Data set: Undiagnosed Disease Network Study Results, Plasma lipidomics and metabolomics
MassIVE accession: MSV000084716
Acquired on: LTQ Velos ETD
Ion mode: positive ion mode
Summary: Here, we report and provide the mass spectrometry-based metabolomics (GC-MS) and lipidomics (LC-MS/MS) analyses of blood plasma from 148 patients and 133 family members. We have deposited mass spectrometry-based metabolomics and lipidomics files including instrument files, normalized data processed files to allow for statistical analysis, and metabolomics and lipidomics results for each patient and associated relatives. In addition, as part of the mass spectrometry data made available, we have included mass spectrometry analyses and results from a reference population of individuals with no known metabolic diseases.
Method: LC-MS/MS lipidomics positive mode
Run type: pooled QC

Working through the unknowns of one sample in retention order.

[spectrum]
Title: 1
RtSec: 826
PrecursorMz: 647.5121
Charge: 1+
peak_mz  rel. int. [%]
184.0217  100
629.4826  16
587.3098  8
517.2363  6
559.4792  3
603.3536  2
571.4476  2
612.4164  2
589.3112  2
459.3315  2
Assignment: Tentative composition C35H72N2O6P+. This scan alone may not settle the call. Much of the strong signal is not assigned to this ion.

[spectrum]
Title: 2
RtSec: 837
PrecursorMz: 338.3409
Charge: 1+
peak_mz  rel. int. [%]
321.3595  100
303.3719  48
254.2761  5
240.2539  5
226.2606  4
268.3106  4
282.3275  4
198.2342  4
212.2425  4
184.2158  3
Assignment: Ion formula C22H44NO+; adduct and structure open. This scan alone may not settle the call. Much of the strong signal is not assigned to this ion.

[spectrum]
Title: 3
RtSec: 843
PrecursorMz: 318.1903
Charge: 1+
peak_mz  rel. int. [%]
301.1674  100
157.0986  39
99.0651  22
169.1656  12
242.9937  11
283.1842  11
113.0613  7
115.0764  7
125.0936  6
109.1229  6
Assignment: Ion formula C15H28NO6+; adduct and structure open. This scan alone may not settle the call.

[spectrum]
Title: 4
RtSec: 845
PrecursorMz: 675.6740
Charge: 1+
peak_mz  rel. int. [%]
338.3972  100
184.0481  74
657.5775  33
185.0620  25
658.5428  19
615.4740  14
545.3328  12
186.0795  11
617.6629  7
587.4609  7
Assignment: Ion formula C44H87N2O2+; adduct and structure open. This scan alone may not settle the call. Much of the strong signal is not assigned to this ion.

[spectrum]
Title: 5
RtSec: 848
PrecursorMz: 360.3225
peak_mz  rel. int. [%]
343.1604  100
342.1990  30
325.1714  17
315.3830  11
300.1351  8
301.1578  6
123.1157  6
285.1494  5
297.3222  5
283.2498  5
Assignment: Ion formula C22H43NNaO+; adduct and structure open. This ion alone may not settle the call.

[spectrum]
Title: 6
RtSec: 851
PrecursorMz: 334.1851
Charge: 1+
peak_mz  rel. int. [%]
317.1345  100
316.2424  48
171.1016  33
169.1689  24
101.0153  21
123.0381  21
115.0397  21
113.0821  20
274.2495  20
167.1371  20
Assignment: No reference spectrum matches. Formula: undetermined. Fragments with one fitting formula: 171.1016 C9H15O3+, 169.1689 C10H21N2+, 113.0821 C4H9N4+.

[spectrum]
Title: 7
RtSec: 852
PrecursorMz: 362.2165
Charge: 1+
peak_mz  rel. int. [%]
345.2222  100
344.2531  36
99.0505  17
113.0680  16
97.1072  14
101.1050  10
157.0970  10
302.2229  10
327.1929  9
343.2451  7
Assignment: Ion formula C17H32NO7+; adduct and structure open. This scan alone may not settle the call.

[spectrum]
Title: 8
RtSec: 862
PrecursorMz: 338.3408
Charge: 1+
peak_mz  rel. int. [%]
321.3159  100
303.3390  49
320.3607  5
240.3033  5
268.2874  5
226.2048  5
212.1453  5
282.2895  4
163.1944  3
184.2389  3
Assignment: Tentative composition C22H44NO+.

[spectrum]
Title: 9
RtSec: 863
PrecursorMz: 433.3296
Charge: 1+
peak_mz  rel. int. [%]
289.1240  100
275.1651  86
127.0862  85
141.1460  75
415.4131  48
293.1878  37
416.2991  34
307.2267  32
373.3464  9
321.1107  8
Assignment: Tentative composition C27H45O4+. This scan alone may not settle the call. Much of the strong signal is not assigned to this ion.

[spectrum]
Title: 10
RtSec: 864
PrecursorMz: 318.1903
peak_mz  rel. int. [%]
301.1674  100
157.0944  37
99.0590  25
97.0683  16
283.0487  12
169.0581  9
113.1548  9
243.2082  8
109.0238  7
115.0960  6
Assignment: Tentative composition C15H28NO6+. This scan alone may not settle the call.

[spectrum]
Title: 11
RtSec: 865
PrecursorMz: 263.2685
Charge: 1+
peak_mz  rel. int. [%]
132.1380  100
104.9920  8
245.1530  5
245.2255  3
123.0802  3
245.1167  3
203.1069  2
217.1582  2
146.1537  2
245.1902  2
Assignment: Tentative composition C14H35N2O2+. (p = 0.74).
Fragment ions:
- m/z 132.1380 C7H18NO+

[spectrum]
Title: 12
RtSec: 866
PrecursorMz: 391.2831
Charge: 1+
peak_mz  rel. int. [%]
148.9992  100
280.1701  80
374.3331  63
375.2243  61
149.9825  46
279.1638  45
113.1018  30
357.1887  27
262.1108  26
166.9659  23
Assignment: Tentative composition C24H39O4+. Much of the strong signal is not assigned to this ion.

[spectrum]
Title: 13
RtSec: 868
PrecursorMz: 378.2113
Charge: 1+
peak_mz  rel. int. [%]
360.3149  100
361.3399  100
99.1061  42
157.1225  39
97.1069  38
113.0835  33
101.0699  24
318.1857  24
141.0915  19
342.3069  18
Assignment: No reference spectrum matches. Formula: undetermined. Fragments with one fitting formula: 157.1225 C9H17O2+.

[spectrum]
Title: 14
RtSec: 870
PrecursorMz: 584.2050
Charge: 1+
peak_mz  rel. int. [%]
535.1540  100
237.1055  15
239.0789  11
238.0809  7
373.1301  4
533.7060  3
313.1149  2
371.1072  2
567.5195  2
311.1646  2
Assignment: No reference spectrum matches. Candidate ion formulas, none certain: C29H34N3O8S+ (score 0.09, explains 90%).

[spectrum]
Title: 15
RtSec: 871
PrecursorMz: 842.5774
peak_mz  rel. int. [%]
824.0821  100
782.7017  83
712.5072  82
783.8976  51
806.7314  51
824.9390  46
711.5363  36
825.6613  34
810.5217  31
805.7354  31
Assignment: Tentative composition C50H76N5O6+. This ion alone may not settle the call.
